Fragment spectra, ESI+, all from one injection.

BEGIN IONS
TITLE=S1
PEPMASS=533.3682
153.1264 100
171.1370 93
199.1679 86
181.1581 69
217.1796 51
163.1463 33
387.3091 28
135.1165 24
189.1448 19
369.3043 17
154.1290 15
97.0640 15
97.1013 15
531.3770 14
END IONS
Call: Tentatively CCCCCCCCCC(CC(=O)OC(CCCCCCC)CC(=O)O)OC1OC(C)C(O)C(O)C1O or a related isomer (C28H52O9, [M+H]+). Class: Fatty Acyls. (p = 0.52). Retention 6.5 min.
Candidates for C28H52O9 [M+H]+, with the chance of each: 26% CCCCCCCCCC(CC(=O)OC(CCCCCCC)CC(=O)O)OC1OC(C)C(O)C(O)C1O | 18% CCCCCCCCCC(CC(=O)O)OC(=O)CC(CCCCCCC)OC1OC(C)C(O)C(O)C1O | 56% something else
Assigned peaks: 387.3091: C22H43O5+ | 199.1679: C12H23O2+ | 181.1581: C12H21O+ | 171.1370: C10H19O2+ | 163.1463: C12H19+ | 153.1264: C10H17O+ | 135.1165: C10H15+ | 97.1013: C7H13+ | 97.0640: C6H9O+

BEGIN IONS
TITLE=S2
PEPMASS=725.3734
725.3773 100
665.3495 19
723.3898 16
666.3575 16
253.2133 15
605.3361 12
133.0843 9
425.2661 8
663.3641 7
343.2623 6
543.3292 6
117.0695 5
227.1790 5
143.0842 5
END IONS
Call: Precursor loses C2H4O2 to 665.3495. Fragments with one fitting formula: 143.0842 C11H11+, 117.0695 C9H9+. Formula: undetermined. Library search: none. Retention 6.6 min.

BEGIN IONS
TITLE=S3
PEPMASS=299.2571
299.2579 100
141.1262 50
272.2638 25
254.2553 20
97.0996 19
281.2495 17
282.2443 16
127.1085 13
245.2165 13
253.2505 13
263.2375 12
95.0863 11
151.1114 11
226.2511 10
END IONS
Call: Ion formula C18H35O3+; adduct and structure open. Retention 6.6 min.

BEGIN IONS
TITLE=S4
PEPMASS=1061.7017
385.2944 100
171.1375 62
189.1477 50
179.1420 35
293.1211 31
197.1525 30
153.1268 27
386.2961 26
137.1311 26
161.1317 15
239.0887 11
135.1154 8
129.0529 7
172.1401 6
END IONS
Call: Fragments with one fitting formula: 171.1375 C10H19O2+, 161.1317 C12H17+, 153.1268 C10H17O+, 137.1311 C10H17+, 135.1154 C10H15+. Formula: undetermined. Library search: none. Retention 6.7 min.

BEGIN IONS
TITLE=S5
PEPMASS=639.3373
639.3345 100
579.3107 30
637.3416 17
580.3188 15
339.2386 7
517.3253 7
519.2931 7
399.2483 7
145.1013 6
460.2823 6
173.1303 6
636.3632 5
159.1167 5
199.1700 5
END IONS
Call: Formula: undetermined. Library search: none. Retention 6.5 min.

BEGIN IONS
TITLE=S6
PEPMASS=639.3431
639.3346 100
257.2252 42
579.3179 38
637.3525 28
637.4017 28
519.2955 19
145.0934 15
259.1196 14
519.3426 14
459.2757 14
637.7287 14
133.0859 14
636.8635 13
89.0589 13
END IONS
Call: Fragments with one fitting formula: 133.0859 C6H13O3+, 89.0589 C4H9O2+. Formula: undetermined. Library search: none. Retention 6.8 min.

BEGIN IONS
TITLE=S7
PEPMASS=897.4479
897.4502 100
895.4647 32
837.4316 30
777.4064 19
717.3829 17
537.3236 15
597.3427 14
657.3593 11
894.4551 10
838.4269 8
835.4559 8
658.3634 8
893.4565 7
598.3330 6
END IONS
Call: Precursor loses C6H12O6 to 717.3829. Formula: undetermined. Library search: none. Retention 6.6 min.

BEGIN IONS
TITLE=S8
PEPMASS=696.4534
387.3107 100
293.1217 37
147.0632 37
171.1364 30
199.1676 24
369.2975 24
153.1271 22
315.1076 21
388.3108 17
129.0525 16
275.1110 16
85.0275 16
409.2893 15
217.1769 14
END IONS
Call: Ion formula C34H66NO13+; adduct and structure open. Class: Fatty Acyls. (p = 0.96). Retention 6.5 min.
Assigned peaks: 369.2975: C22H41O4+ | 315.1076: C17H17NO5+• | 293.1217: C12H21O8+ | 275.1110: C12H19O7+ | 199.1676: C12H23O2+ | 171.1364: C10H19O2+ | 153.1271: C10H17O+ | 85.0275: C4H5O2+

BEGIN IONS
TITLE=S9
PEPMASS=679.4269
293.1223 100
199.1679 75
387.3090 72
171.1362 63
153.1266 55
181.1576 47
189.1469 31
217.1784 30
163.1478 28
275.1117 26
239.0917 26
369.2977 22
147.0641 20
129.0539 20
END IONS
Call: Tentatively CCCCCCCCCC(CC(=O)OC(CCCCCCC)CC(=O)O)OC1OC(C)C(O)C(O)C1OC1OC(C)C(O)C(O)C1O or a related isomer (C34H62O13, [M+H]+). Class: Fatty Acyls. (p = 0.52). Retention 6.5 min.
Candidates for C34H62O13 [M+H]+, with the chance of each: 18% CCCCCCCCCC(CC(=O)OC(CCCCCCC)CC(=O)O)OC1OC(C)C(O)C(O)C1OC1OC(C)C(O)C(O)C1O | 14% CCCCCCCCCC(CC(=O)O)OC(=O)CC(CCCCCCC)OC1OC(C)C(O)C(O)C1OC1OC(C)C(O)C(O)C1O | 68% something else
Assigned peaks: 387.3090: C22H43O5+ | 369.2977: C22H41O4+ | 293.1223: C12H21O8+ | 275.1117: C12H19O7+ | 217.1784: C12H25O3+ | 199.1679: C12H23O2+ | 189.1469: C10H21O3+ | 181.1576: C12H21O+ | 171.1362: C10H19O2+ | 163.1478: C12H19+ | 153.1266: C10H17O+ | 147.0641: C6H11O4+ | 129.0539: C6H9O3+

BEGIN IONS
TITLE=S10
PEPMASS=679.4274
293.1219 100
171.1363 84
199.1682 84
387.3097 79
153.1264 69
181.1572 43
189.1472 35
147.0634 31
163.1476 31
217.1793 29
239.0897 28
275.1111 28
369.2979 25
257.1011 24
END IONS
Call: Tentatively CCCCCCCCCC(CC(=O)OC(CCCCCCC)CC(=O)O)OC1OC(C)C(O)C(O)C1OC1OC(C)C(O)C(O)C1O or a related isomer (C34H62O13, [M+H]+). Class: Fatty Acyls. (p = 0.52). Retention 6.5 min.
Candidates for C34H62O13 [M+H]+, with the chance of each: 18% CCCCCCCCCC(CC(=O)OC(CCCCCCC)CC(=O)O)OC1OC(C)C(O)C(O)C1OC1OC(C)C(O)C(O)C1O | 14% CCCCCCCCCC(CC(=O)O)OC(=O)CC(CCCCCCC)OC1OC(C)C(O)C(O)C1OC1OC(C)C(O)C(O)C1O | 68% something else
Assigned peaks: 387.3097: C22H43O5+ | 369.2979: C22H41O4+ | 293.1219: C12H21O8+ | 275.1111: C12H19O7+ | 257.1011: C12H17O6+ | 239.0897: C12H15O5+ | 217.1793: C12H25O3+ | 199.1682: C12H23O2+ | 189.1472: C10H21O3+ | 181.1572: C12H21O+ | 171.1363: C10H19O2+ | 163.1476: C12H19+ | 153.1264: C10H17O+ | 147.0634: C6H11O4+

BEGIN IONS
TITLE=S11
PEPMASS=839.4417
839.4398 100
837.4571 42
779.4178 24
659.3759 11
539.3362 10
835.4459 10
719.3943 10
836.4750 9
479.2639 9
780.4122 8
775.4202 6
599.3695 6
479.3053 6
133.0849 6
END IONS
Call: Precursor loses C2H4O2 to 779.4178, C6H12O6 to 659.3759. Formula: undetermined. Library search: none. Retention 6.7 min.

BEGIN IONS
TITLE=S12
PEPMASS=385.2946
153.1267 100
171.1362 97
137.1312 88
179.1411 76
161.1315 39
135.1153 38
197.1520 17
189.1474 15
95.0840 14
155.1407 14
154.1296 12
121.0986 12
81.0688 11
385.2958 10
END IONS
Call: Ion formula probably C22H41O5+. (p = 0.72). Retention 6.7 min.
Assigned peaks: 385.2958: precursor | 197.1520: C12H21O2+ | 189.1474: C10H21O3+ | 179.1411: C12H19O+ | 171.1362: C10H19O2+ | 161.1315: C12H17+ | 153.1267: C10H17O+ | 137.1312: C10H17+ | 135.1153: C10H15+ | 95.0840: C7H11+ | 81.0688: C6H9+

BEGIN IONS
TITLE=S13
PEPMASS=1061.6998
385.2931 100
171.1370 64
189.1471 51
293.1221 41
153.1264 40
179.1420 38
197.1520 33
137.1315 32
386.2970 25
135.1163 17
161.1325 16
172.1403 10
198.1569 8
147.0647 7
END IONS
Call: Likely formula C28H50O9 ([2M+H]+, ion C56H101O18+). This ion alone may not settle the call. (p = 0.79). Retention 6.6 min.
Assigned peaks: 385.2931: C22H41O5+ | 293.1221: C12H21O8+ | 197.1520: C12H21O2+ | 189.1471: C10H21O3+ | 179.1420: C12H19O+ | 171.1370: C10H19O2+ | 153.1264: C10H17O+ | 147.0647: C6H11O4+ | 137.1315: C10H17+ | 135.1163: C10H15+

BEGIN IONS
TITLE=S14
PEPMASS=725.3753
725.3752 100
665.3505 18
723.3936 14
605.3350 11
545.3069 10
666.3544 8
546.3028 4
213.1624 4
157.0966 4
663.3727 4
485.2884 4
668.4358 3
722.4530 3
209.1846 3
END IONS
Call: Precursor loses C2H4O2 to 665.3505. Formula: undetermined. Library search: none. Retention 6.6 min.

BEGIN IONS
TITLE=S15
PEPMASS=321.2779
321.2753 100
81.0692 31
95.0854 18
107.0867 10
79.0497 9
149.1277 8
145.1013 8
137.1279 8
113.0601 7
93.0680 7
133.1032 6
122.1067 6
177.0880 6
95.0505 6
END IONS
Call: Ion formula C21H37O2+; adduct and structure open. Retention 6.8 min.

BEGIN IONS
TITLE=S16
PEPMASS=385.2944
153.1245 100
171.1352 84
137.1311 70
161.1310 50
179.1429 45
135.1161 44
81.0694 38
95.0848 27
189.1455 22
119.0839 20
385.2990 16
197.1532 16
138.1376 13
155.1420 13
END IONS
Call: Ion formula probably C22H41O5+. This scan alone may not settle the call. Retention 6.6 min.

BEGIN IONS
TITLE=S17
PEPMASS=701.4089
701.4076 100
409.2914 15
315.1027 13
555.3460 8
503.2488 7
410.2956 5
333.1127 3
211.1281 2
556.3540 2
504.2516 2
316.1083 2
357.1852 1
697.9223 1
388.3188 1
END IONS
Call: Tentatively CCCCCCCCCC(CC(=O)O)OC(=O)CC(CCCCCCC)OC1OC(C)C(O)C(O)C1OC1OC(C)C(O)C(O)C1O or a related isomer (C34H62O13, [M+Na]+). (p = 0.52). Retention 6.5 min.
Candidates for C34H62O13 [M+Na]+, with the chance of each: 38% CCCCCCCCCC(CC(=O)O)OC(=O)CC(CCCCCCC)OC1OC(C)C(O)C(O)C1OC1OC(C)C(O)C(O)C1O | 62% something else
Assigned peaks: 701.4076: precursor | 555.3460: C28H52NaO9+ | 357.1852: C16H30NaO7+ | 333.1127: C12H22NaO9+ | 315.1027: C12H20NaO8+ | 211.1281: C10H20NaO3+

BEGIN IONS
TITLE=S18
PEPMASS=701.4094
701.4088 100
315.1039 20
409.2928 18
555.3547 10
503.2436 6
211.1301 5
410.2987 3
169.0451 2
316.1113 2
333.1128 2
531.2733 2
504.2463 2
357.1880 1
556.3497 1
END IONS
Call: Formula: undetermined. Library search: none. Retention 6.5 min.

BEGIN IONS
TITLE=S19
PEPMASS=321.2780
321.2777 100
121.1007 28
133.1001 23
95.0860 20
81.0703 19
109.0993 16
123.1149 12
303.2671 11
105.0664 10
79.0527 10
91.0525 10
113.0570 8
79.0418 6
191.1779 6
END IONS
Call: Likely formula C21H36O2 ([M+H]+, ion C21H37O2+). Retention 6.8 min.

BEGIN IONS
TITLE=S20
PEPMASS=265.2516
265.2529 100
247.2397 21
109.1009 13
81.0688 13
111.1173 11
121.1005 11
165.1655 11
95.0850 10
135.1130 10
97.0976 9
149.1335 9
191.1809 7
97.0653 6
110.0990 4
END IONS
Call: Precursor loses H2O to 247.2397. Candidate ion formulas, none certain: C18H33O+ 0.87. If C18H33O+: peaks explained: 247.2397 C18H31+, 121.1005 C9H13+, 109.1009 C8H13+, 95.0850 C7H11+, 81.0688 C6H9+. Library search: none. Retention 6.5 min.

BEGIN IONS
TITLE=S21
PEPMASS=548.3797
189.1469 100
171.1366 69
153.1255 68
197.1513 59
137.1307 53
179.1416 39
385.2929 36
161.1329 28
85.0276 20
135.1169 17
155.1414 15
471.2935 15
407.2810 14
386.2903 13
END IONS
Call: Likely formula C28H50O9 ([M+NH4]+, ion C28H54NO9+). Class: Fatty Acyls. (p = 0.95). Retention 6.6 min.
Candidates for C28H50O9 [M+NH4]+, with the chance of each: 29% CCCCCCC=CCC(CC(=O)OC(CCCCCCC)CC(=O)O)OC1OC(C)C(O)C(O)C1O | 4% CCCCCCC=CCC(CC(=O)O)OC(=O)CC(CCCCCCC)OC1OC(C)C(O)C(O)C1O (in silico) | 67% something else
Assigned peaks: 471.2935: C25H43O8+ (loss of C3H11NO) | 385.2929: C22H41O5+ | 197.1513: C12H21O2+ | 189.1469: C10H21O3+ | 179.1416: C12H19O+ | 171.1366: C10H19O2+ | 155.1414: C10H19O+ | 153.1255: C10H17O+ | 137.1307: C10H17+ | 135.1169: C10H15+ | 85.0276: C4H5O2+

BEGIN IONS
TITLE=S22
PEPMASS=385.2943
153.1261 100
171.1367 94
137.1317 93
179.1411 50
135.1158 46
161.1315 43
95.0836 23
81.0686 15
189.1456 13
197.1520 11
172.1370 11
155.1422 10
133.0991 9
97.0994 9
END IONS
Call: Ion formula probably C22H41O5+. (p = 0.72). Retention 6.6 min.
Assigned peaks: 197.1520: C12H21O2+ | 179.1411: C12H19O+ | 171.1367: C10H19O2+ | 161.1315: C12H17+ | 155.1422: C10H19O+ | 153.1261: C10H17O+ | 137.1317: C10H17+ | 135.1158: C10H15+ | 81.0686: C6H9+

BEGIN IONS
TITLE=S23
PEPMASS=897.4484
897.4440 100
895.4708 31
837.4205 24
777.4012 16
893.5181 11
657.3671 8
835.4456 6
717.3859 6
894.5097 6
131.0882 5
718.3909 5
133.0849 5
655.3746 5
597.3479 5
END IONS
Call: Precursor loses C6H12O6 to 717.3859. Formula: undetermined. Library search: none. Retention 6.6 min.

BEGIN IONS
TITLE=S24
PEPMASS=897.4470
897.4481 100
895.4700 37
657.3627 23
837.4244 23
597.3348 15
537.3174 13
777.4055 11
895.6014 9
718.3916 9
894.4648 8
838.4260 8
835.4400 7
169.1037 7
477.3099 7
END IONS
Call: Precursor loses C2H4O2 to 837.4244. Formula: undetermined. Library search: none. Retention 6.5 min.

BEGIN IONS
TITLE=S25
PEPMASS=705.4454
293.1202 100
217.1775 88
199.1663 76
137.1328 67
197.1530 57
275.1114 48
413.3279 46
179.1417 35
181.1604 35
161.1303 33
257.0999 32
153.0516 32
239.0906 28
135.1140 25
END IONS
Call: Formula: undetermined. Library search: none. Retention 6.8 min.

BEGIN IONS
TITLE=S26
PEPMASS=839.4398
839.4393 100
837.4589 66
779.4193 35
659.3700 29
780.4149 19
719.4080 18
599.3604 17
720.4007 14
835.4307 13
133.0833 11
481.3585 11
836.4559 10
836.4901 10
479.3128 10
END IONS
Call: Ion formula probably C41H68NaO16+. This scan alone may not settle the call. Retention 6.8 min.

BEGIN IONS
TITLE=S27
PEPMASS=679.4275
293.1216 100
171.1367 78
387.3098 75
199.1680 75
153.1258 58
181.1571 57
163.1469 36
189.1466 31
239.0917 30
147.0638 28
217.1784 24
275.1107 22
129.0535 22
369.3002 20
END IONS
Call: Tentatively CCCCCCCCCC(CC(=O)OC(CCCCCCC)CC(=O)O)OC1OC(C)C(O)C(O)C1OC1OC(C)C(O)C(O)C1O or a related isomer (C34H62O13, [M+H]+). Class: Fatty Acyls. (p = 0.52). Retention 6.5 min.
Candidates for C34H62O13 [M+H]+, with the chance of each: 18% CCCCCCCCCC(CC(=O)OC(CCCCCCC)CC(=O)O)OC1OC(C)C(O)C(O)C1OC1OC(C)C(O)C(O)C1O | 14% CCCCCCCCCC(CC(=O)O)OC(=O)CC(CCCCCCC)OC1OC(C)C(O)C(O)C1OC1OC(C)C(O)C(O)C1O | 68% something else
Assigned peaks: 387.3098: C22H43O5+ | 293.1216: C12H21O8+ | 275.1107: C12H19O7+ | 217.1784: C12H25O3+ | 199.1680: C12H23O2+ | 189.1466: C10H21O3+ | 181.1571: C12H21O+ | 171.1367: C10H19O2+ | 163.1469: C12H19+ | 153.1258: C10H17O+ | 147.0638: C6H11O4+ | 129.0535: C6H9O3+

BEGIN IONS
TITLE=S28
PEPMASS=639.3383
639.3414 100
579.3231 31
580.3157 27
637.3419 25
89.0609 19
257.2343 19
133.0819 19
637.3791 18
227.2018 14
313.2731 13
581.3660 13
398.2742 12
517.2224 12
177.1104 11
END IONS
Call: Formula: undetermined. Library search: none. Retention 6.7 min.

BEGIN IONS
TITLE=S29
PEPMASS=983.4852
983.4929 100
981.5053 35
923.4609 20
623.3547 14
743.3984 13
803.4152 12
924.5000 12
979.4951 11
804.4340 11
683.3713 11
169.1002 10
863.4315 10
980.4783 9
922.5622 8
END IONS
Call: Precursor loses C2H4O2 to 923.4609. Fragments with one fitting formula: 169.1002 C13H13+. Formula: undetermined. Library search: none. Retention 6.6 min.

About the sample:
Source: Homo sapiens
Instrument: maXis
Preparation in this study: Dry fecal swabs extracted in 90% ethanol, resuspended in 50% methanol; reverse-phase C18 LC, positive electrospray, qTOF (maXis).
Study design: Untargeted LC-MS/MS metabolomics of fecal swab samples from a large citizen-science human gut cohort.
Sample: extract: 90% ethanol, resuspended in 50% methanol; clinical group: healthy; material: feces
Title: AmericanGut3K dataset
